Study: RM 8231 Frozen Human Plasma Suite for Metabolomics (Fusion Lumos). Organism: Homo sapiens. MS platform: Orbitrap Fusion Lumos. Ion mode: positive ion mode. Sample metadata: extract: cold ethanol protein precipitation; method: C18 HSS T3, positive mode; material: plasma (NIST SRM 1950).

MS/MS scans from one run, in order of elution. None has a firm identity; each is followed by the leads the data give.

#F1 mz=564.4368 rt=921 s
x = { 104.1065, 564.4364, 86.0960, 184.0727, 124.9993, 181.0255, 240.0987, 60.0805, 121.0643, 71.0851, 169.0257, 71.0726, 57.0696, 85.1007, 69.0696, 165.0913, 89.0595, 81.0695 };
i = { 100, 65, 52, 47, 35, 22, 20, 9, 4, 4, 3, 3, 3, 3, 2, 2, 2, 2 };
annotation = ["C5H14NO+", "C30H63NO6P+ precursor", "C5H12N+", "C5H15NO4P+", "C2H6O4P+", "C5H10O5P+", "C8H19NO5P+", "C3H10N+", "C8H9O+", "", "", "", "", "", "", "", "", ""]
Result: C30H63NO6P+; most likely C30H62NO6P as [M+H]+. No structure assigned.

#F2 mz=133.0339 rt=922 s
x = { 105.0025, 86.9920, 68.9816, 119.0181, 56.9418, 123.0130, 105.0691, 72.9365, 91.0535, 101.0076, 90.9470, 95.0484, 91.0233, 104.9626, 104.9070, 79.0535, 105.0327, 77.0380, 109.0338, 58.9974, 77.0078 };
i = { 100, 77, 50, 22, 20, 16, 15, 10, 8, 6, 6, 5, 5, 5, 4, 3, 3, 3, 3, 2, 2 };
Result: Likely magnesium adduct ion: MgC3H9O4+.

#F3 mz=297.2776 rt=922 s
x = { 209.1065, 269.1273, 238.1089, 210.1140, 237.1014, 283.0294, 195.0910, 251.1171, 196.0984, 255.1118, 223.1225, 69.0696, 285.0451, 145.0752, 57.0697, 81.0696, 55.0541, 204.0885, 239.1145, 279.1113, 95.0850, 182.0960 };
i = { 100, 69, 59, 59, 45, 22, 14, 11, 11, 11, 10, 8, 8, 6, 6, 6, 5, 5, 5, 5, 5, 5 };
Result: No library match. Formula: undetermined. Low-mass fragments fit 81.0696 C6H9+, 69.0696 C5H9+, 57.0697 C4H9+, 55.0541 C4H7+.

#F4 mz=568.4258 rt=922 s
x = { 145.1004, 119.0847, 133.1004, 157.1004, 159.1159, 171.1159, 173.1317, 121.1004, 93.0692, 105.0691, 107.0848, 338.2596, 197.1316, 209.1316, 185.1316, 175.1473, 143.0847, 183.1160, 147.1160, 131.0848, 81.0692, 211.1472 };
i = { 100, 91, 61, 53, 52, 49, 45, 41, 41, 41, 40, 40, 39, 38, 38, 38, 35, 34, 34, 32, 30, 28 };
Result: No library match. Tentative formulas, best first: C36H59NO2P+ (100% of fragment height). Low-mass fragments fit 173.1317 C13H17+, 171.1159 C13H15+, 159.1159 C12H15+, 157.1004 C12H13+, 147.1160 C11H15+, 145.1004 C11H13+, 143.0847 C11H11+, 133.1004 C10H13+, 131.0848 C10H11+, 121.1004 C9H13+, 119.0847 C9H11+, 107.0848 C8H11+, 105.0691 C8H9+, 93.0692 C7H9+, 81.0692 C6H9+.

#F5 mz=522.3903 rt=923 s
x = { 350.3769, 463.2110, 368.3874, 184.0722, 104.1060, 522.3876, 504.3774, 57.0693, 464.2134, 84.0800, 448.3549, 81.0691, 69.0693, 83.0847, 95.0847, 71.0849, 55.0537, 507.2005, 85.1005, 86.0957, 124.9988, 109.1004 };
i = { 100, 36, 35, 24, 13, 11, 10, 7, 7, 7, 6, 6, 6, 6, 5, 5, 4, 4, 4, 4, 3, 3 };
annotation = ["C24H48N+ (loss of C3H9O6P)", "", "C24H50NO+ (loss of C3H7O5P)", "C5H15NO4P+", "C5H14NO+", "C27H57NO6P+ precursor", "C27H55NO5P+ (loss of H2O)", "C4H9+", "", "C5H10N+", "", "C6H9+", "C5H9+", "C6H11+", "C7H11+", "C5H11+", "C4H7+", "", "", "", "", ""]
Result: Best ion formula, uncertain: C27H57NO6P+.

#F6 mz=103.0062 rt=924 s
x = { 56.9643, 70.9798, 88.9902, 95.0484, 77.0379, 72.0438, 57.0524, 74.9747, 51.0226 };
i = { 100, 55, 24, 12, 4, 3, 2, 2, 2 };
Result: Likely calcium adduct ion: CaC2H7O2+.

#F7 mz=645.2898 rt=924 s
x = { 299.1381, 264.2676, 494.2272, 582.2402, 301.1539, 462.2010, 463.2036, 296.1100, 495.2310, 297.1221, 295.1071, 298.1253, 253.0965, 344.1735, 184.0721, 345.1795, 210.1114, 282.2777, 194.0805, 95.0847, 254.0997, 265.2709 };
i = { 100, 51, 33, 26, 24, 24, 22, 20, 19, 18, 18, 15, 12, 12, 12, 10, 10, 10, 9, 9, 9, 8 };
annotation = ["C17H19N2O3+", "", "", "", "", "", "C23H31N2O8+ (loss of C12H10N2)", "C14H18NO6+", "", "C17H17N2O3+", "", "", "", "C22H22N3O+", "C9H12O4+•", "C19H25N2O4+", "C11H16NO3+", "", "C10H12NO3+", "C7H11+", "C12H16NO5+", ""]
Result: C35H41N4O8+; most likely C35H40N4O8 as [M+H]+. No structure assigned. This scan alone may not settle the call.
Chance of each structure for C35H40N4O8 [M+H]+: C=CC1=C(C)C(=C(OC)c2[nH]c(C(OC)c3[nH]c(C=C4NC(=O)C(C)=C4C=C)c(C)c3CCC(=O)O)c(CCC(=O)O)c2C)NC1=O 12%; none of these 88%

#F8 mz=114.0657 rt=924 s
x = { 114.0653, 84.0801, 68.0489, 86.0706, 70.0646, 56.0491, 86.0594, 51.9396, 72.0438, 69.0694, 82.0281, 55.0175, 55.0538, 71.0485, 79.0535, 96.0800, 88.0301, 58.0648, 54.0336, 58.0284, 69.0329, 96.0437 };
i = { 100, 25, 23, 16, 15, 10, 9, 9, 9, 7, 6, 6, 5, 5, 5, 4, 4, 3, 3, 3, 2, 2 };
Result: C4H8N3O+; most likely C4H7N3O as [M+H]+. No structure assigned.

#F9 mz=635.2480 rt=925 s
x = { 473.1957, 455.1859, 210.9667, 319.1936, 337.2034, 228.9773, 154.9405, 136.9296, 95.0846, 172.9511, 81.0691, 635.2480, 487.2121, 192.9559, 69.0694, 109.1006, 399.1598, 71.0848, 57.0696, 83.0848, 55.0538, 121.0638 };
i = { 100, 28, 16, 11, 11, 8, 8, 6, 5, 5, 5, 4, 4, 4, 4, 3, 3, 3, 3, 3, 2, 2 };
annotation = ["", "C21H28N4NaO6+ (loss of C13H8O)", "", "", "", "", "", "", "C7H11+", "", "C6H9+", "C34H36N4NaO7+ precursor", "", "", "", "", "", "", "", "", "", ""]
Result: Best ion formula, uncertain: C34H36N4NaO7+. Another ion of the same compound would help confirm this.

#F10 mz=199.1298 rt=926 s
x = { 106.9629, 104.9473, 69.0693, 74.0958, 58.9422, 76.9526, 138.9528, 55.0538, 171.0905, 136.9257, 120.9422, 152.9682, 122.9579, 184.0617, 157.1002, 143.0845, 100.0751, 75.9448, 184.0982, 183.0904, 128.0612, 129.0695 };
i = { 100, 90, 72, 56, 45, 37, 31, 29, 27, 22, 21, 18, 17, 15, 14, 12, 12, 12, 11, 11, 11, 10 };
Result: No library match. Formula: undetermined. Low-mass fragments fit 74.0958 C4H12N+.

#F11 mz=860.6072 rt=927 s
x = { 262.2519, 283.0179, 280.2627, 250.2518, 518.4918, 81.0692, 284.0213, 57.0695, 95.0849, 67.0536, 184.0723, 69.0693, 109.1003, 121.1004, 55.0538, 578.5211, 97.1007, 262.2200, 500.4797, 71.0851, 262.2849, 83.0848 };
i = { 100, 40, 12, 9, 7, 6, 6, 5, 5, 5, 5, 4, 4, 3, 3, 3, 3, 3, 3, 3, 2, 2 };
annotation = ["C18H32N+", "", "", "C17H32N+", "", "C6H9+", "", "C4H9+", "C7H11+", "C5H7+", "", "", "", "", "", "", "", "", "", "", "", ""]
Result: A weak lead: Hex2Cer 34:2;O2, C46H85NO13, [M+H]+.

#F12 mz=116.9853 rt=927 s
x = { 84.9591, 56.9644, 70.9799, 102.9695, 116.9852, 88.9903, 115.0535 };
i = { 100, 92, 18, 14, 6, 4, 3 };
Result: Reads as inorganic or metal-containing ion.

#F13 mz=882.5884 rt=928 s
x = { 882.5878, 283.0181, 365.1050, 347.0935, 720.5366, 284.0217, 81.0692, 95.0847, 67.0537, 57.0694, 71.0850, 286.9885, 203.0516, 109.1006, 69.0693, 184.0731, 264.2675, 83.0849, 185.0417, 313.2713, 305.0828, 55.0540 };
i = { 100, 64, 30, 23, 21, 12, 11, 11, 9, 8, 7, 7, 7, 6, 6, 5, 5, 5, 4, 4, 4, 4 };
annotation = ["C46H85NNaO13+ precursor", "", "C14H21O11+", "C12H20NaO10+", "C42H74NO8+ (loss of C4H11NaO5)", "", "C6H9+", "C7H11+", "C5H7+", "C4H9+", "C5H11+", "C9H5NO10+•", "C6H12NaO6+", "C8H13+", "C5H9+", "", "C18H34N+", "C6H11+", "C6H10NaO5+", "C19H37O3+", "C10H18NaO9+", "C4H7+"]
Result: Composition C46H85NNaO13+; not identified further. This scan alone may not settle the call.

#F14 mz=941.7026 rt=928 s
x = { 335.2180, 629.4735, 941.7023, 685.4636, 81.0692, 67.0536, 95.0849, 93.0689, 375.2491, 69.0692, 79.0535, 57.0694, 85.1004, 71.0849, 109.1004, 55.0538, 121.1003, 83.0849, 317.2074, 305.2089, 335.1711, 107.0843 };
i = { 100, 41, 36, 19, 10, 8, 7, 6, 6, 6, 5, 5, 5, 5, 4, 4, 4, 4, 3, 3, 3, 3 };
annotation = ["C18H32NaO4+", "C39H65O6+", "C55H98NaO10+ precursor", "", "C6H9+", "C5H7+", "C7H11+", "C7H9+", "", "C5H9+", "C6H7+", "C4H9+", "C6H13+", "C5H11+", "", "", "", "", "", "", "", ""]
Result: Best ion formula, uncertain: C55H98NaO10+.

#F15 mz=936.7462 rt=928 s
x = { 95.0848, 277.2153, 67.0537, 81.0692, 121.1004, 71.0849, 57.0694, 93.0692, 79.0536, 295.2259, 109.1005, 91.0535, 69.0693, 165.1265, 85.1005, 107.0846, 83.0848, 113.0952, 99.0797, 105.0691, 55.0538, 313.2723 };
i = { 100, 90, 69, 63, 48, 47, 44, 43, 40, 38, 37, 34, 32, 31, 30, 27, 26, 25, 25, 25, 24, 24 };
annotation = ["C7H11+", "C18H29O2+", "C5H7+", "C6H9+", "C9H13+", "C5H11+", "C4H9+", "C7H9+", "C6H7+", "", "C8H13+", "C7H7+", "C5H9+", "C11H17O+", "C6H13+", "C8H11+", "C6H11+", "C7H13O+", "C6H11O+", "C8H9+", "C4H7+", "C19H37O3+"]
Result: Best ion formula, uncertain: C55H102NO10+.

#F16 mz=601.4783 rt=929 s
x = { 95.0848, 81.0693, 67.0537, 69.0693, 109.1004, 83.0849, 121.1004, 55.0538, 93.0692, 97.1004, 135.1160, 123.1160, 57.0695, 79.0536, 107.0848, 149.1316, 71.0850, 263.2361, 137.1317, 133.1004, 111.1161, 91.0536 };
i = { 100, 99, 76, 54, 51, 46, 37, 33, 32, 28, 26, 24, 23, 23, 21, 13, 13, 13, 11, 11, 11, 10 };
annotation = ["C7H11+", "C6H9+", "C5H7+", "C5H9+", "C8H13+", "C6H11+", "C9H13+", "C4H7+", "C7H9+", "C7H13+", "C10H15+", "C9H15+", "C4H9+", "C6H7+", "C8H11+", "C11H17+", "C5H11+", "C18H31O+", "C10H17+", "C10H13+", "C8H15+", "C7H7+"]
Result: Best ion formula, uncertain: C36H66NaO5+.

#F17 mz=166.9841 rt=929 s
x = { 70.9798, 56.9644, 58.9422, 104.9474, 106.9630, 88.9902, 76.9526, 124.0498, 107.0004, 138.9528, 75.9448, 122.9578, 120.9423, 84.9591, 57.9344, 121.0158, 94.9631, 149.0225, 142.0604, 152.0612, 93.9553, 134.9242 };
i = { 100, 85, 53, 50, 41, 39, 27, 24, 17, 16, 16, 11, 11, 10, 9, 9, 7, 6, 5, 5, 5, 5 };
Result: Reads as inorganic or metal-containing ion.

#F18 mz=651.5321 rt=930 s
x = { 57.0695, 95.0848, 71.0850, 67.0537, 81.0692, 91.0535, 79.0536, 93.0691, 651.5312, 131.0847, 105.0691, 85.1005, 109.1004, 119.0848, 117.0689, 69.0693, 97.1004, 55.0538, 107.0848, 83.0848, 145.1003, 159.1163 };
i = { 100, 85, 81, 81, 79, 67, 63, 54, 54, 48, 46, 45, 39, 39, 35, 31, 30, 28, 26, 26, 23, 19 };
annotation = ["C4H9+", "C7H11+", "C5H11+", "C5H7+", "C6H9+", "C7H7+", "C6H7+", "C7H9+", "C43H71O4+ precursor", "C10H11+", "C8H9+", "C6H13+", "C8H13+", "C9H11+", "C9H9+", "C5H9+", "C7H13+", "C4H7+", "C8H11+", "C6H11+", "C11H13+", "C12H15+"]
Result: Best ion formula, uncertain: C43H71O4+.

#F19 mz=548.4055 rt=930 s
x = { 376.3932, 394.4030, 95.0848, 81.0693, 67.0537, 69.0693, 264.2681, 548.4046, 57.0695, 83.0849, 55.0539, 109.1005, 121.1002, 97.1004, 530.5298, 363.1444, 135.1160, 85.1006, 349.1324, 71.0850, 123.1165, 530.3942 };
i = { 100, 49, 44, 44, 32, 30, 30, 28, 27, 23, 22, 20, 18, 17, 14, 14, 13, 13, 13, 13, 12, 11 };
annotation = ["", "C26H52NO+ (loss of C3H7O5P)", "C7H11+", "C6H9+", "C5H7+", "C5H9+", "", "C29H59NO6P+ precursor", "C4H9+", "C6H11+", "C4H7+", "C8H13+", "C9H13+", "C7H13+", "", "", "C10H15+", "C6H13+", "", "C5H11+", "C9H15+", "C29H57NO5P+ (loss of H2O)"]
Result: Best ion formula, uncertain: C29H59NO6P+.

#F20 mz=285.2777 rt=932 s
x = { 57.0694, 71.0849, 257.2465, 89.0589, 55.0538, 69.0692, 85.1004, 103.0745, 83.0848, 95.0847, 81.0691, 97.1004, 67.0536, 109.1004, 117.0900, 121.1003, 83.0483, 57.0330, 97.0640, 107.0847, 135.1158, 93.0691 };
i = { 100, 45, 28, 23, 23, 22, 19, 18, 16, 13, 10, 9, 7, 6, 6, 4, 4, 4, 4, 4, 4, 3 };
annotation = ["C4H9+", "C5H11+", "C16H33O2+ (loss of C2H4)", "", "C4H7+", "C5H9+", "C6H13+", "C5H11O2+ (loss of C13H26)", "C6H11+", "C7H11+ (loss of C11H26O2)", "C6H9+", "C7H13+ (loss of C11H24O2)", "C5H7+", "C8H13+ (loss of C10H24O2)", "C6H13O2+ (loss of C12H24)", "C9H13+ (loss of C9H24O2)", "", "", "", "", "", ""]
Result: A weak lead: FA 16:0 ethyl ester, C18H36O2, [M+H]+.

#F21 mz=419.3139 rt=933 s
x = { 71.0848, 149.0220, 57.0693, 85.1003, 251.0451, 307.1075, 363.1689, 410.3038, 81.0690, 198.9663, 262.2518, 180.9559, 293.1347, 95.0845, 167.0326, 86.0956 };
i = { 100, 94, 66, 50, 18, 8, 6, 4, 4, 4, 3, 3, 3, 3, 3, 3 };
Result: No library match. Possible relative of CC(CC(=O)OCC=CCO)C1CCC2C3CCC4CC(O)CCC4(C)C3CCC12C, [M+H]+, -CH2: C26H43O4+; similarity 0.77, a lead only. Tentative formulas, best first: C26H43O4+ (69% of fragment height). Under C26H43O4+: assigned ions: 149.0220 C8H5O3+, 85.1003 C6H13+, 81.0690 C6H9+, 71.0848 C5H11+, 57.0693 C4H9+.

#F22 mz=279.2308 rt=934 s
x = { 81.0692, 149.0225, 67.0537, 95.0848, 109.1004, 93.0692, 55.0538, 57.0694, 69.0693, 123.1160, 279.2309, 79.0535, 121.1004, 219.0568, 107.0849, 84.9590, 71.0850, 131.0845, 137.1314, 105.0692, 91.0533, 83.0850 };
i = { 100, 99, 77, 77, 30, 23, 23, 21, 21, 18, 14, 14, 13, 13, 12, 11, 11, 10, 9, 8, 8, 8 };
annotation = ["C6H9+ (loss of C12H22O2)", "", "C5H7+", "C7H11+ (loss of C11H20O2)", "C8H13+ (loss of C10H18O2)", "C7H9+ (loss of C11H22O2)", "C4H7+", "C4H9+", "C5H9+", "C9H15+ (loss of C9H16O2)", "C18H31O2+ precursor", "C6H7+", "C9H13+ (loss of C9H18O2)", "", "C8H11+ (loss of C10H20O2)", "", "C5H11+", "C10H11+ (loss of C8H20O2)", "C10H17+ (loss of C8H14O2)", "C8H9+ (loss of C10H22O2)", "C7H7+ (loss of C11H24O2)", "C6H11+ (loss of C12H20O2)"]
Result: A weak lead: FA 18:2;O, C18H32O3, [M+H-H2O]+.
